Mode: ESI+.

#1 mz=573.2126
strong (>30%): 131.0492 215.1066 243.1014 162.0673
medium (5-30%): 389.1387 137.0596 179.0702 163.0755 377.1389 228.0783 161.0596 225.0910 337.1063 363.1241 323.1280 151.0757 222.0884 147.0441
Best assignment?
Not annotated. Retention 384 s.

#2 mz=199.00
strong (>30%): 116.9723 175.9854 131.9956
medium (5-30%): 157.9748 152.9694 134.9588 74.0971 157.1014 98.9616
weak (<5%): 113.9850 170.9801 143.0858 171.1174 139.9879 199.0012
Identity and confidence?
Likely inorganic or metal-containing ion. Retention 397 s.

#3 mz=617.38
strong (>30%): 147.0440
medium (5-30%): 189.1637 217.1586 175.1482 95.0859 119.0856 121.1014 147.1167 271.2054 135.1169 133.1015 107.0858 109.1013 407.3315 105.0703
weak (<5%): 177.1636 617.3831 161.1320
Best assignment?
Low-mass fragments fit 119.0856 C9H11+, 109.1013 C8H13+, 107.0858 C8H11+, 105.0703 C8H9+, 95.0859 C7H11+. Retention 397 s.

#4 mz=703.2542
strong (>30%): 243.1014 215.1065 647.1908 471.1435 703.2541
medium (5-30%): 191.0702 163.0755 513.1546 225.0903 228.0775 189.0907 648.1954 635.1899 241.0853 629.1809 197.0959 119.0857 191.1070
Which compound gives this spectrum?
Low-mass fragments fit 119.0857 C9H11+. Retention 378 s.

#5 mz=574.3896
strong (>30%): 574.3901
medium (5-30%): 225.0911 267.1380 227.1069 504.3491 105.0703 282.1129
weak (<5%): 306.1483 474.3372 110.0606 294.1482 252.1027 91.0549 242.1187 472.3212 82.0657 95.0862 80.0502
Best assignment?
Low-mass fragments fit 110.0606 C6H8NO+, 105.0703 C8H9+, 95.0862 C7H11+, 91.0549 C7H7+, 82.0657 C5H8N+, 80.0502 C5H6N+. Retention 396 s.

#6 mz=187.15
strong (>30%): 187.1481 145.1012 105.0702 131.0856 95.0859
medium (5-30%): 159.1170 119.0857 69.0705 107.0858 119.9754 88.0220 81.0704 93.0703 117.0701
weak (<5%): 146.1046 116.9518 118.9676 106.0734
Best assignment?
Low-mass fragments fit 131.0856 C10H11+, 119.0857 C9H11+, 117.0701 C9H9+, 107.0858 C8H11+, 105.0702 C8H9+, 95.0859 C7H11+, 93.0703 C7H9+, 81.0704 C6H9+, 69.0705 C5H9+. Retention 380 s.

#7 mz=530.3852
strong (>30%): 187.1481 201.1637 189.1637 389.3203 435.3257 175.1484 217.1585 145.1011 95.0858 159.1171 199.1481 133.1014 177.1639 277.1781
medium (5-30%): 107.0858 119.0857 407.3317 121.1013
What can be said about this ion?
Low-mass fragments fit 119.0857 C9H11+, 107.0858 C8H11+, 95.0858 C7H11+. Retention 387 s.

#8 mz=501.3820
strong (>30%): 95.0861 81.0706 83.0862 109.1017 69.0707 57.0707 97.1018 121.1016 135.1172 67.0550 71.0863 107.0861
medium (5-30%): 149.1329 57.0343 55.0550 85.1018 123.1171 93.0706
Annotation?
Low-mass fragments fit 149.1329 C11H17+, 109.1017 C8H13+, 107.0861 C8H11+, 97.1018 C7H13+, 95.0861 C7H11+, 93.0706 C7H9+, 85.1018 C6H13+, 83.0862 C6H11+, 81.0706 C6H9+, 71.0863 C5H11+, 69.0707 C5H9+, 67.0550 C5H7+, 57.0707 C4H9+, 57.0343 C3H5O+, 55.0550 C4H7+. Retention 398 s.

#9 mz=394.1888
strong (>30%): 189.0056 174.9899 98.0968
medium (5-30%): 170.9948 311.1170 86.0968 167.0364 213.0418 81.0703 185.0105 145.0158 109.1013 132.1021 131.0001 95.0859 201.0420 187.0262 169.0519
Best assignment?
Likely metal adduct ion. Retention 377 s.

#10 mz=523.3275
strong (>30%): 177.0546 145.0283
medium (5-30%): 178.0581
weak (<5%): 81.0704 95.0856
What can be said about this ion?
Not annotated. Retention 388 s.

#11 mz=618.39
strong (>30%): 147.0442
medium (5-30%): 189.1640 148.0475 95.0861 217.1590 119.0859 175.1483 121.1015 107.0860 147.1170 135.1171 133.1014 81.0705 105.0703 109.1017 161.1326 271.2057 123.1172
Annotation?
Low-mass fragments fit 161.1326 C12H17+, 119.0859 C9H11+, 109.1017 C8H13+, 107.0860 C8H11+, 105.0703 C8H9+, 95.0861 C7H11+, 81.0705 C6H9+. Retention 397 s.

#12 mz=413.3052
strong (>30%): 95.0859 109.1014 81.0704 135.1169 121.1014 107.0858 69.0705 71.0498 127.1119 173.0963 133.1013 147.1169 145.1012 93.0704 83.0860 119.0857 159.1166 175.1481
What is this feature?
Low-mass fragments fit 127.1119 C8H15O+, 119.0857 C9H11+, 109.1014 C8H13+, 107.0858 C8H11+, 95.0859 C7H11+, 93.0704 C7H9+, 83.0860 C6H11+, 81.0704 C6H9+, 71.0498 C4H7O+, 69.0705 C5H9+. Retention 400 s.

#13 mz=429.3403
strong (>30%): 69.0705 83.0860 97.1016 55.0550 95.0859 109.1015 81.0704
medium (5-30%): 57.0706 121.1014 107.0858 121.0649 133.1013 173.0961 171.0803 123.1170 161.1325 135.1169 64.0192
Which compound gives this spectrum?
Low-mass fragments fit 161.1325 C12H17+, 109.1015 C8H13+, 107.0858 C8H11+, 97.1016 C7H13+, 95.0859 C7H11+, 83.0860 C6H11+, 81.0704 C6H9+, 69.0705 C5H9+, 57.0706 C4H9+, 55.0550 C4H7+. Retention 406 s.

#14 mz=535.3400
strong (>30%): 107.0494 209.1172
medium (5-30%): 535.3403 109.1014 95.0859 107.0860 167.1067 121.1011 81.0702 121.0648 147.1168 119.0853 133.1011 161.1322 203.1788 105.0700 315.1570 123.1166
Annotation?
Low-mass fragments fit 161.1322 C12H17+, 119.0853 C9H11+, 109.1014 C8H13+, 107.0860 C8H11+, 107.0494 C7H7O+, 105.0700 C8H9+, 95.0859 C7H11+, 81.0702 C6H9+. Retention 384 s.

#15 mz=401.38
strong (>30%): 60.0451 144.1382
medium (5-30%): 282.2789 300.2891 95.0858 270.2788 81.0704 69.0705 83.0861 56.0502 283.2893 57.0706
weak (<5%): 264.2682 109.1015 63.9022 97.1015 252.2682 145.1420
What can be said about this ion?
Low-mass fragments fit 95.0858 C7H11+, 83.0861 C6H11+, 81.0704 C6H9+, 69.0705 C5H9+, 60.0451 C2H6NO+, 57.0706 C4H9+, 56.0502 C3H6N+. Retention 387 s.

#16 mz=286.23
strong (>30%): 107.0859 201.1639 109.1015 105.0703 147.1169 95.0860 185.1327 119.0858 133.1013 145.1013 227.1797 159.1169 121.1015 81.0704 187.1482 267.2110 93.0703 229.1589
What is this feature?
Low-mass fragments fit 119.0858 C9H11+, 109.1015 C8H13+, 107.0859 C8H11+, 105.0703 C8H9+, 95.0860 C7H11+, 93.0703 C7H9+, 81.0704 C6H9+. Retention 383 s.

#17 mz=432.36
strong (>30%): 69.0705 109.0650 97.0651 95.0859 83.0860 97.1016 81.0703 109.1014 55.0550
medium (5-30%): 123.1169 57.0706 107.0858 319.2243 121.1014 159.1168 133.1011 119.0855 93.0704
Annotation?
Low-mass fragments fit 119.0855 C9H11+, 109.1014 C8H13+, 109.0650 C7H9O+, 107.0858 C8H11+, 97.1016 C7H13+, 97.0651 C6H9O+, 95.0859 C7H11+, 93.0704 C7H9+, 83.0860 C6H11+, 81.0703 C6H9+, 69.0705 C5H9+, 57.0706 C4H9+, 55.0550 C4H7+. Retention 386 s.

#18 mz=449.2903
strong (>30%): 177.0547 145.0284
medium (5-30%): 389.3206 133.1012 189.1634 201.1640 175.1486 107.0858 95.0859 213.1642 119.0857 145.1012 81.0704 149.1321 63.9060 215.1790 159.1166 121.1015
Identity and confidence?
Low-mass fragments fit 149.1321 C11H17+, 119.0857 C9H11+, 107.0858 C8H11+, 95.0859 C7H11+, 81.0704 C6H9+. Retention 413 s.

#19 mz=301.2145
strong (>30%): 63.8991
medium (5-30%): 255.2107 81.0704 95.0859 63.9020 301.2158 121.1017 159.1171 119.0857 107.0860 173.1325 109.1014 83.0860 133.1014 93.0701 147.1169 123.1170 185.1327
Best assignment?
Low-mass fragments fit 173.1325 C13H17+, 119.0857 C9H11+, 109.1014 C8H13+, 107.0860 C8H11+, 95.0859 C7H11+, 93.0701 C7H9+, 83.0860 C6H11+, 81.0704 C6H9+. Retention 403 s.

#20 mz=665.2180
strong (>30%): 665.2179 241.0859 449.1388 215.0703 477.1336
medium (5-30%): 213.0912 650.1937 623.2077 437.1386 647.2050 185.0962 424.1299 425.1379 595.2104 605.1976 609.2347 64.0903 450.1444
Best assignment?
No confident match or formula. Retention 400 s.

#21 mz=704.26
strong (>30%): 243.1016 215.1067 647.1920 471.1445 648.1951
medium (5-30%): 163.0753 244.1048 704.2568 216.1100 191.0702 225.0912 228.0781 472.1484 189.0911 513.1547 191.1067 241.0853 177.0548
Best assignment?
Unknown. Retention 379 s.

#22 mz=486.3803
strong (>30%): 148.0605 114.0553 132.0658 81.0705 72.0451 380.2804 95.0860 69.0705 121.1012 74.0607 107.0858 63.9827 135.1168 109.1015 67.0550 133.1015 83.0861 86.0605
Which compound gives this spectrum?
Low-mass fragments fit 132.0658 C5H10NO3+, 114.0553 C5H8NO2+, 109.1015 C8H13+, 107.0858 C8H11+, 95.0860 C7H11+, 86.0605 C4H8NO+, 83.0861 C6H11+, 81.0705 C6H9+, 74.0607 C3H8NO+, 72.0451 C3H6NO+, 69.0705 C5H9+, 67.0550 C5H7+. Retention 411 s.

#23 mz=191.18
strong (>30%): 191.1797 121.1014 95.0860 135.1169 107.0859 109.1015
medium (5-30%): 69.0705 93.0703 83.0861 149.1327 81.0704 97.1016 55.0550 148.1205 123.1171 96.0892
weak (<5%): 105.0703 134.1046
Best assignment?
Low-mass fragments fit 149.1327 C11H17+, 109.1015 C8H13+, 107.0859 C8H11+, 105.0703 C8H9+, 97.1016 C7H13+, 95.0860 C7H11+, 93.0703 C7H9+, 83.0861 C6H11+, 81.0704 C6H9+, 69.0705 C5H9+, 55.0550 C4H7+. Retention 404 s.

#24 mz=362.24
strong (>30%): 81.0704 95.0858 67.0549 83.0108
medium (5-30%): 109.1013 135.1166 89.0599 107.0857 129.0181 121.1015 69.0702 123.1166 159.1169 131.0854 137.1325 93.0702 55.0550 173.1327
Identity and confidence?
Low-mass fragments fit 137.1325 C10H17+, 131.0854 C10H11+, 109.1013 C8H13+, 107.0857 C8H11+, 95.0858 C7H11+, 93.0702 C7H9+, 89.0599 C4H9O2+, 81.0704 C6H9+, 69.0702 C5H9+, 67.0549 C5H7+, 55.0550 C4H7+. Retention 397 s.

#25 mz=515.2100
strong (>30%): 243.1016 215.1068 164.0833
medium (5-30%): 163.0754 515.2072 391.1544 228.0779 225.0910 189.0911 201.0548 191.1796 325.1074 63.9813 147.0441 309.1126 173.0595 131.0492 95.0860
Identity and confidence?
Low-mass fragments fit 95.0860 C7H11+. Retention 404 s.

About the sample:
Sample origin: Euphorbiaceae
Instrument: Q-Exactive Plus
Preparation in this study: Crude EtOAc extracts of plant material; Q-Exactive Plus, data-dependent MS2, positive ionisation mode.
Method: Q-Exactive Plus, ddMS2, positive mode
Material: plant crude extract
Extract: ethyl acetate
Setting: New Caledonia
Title: New Caledonian Euphorbiaceae part1
Repository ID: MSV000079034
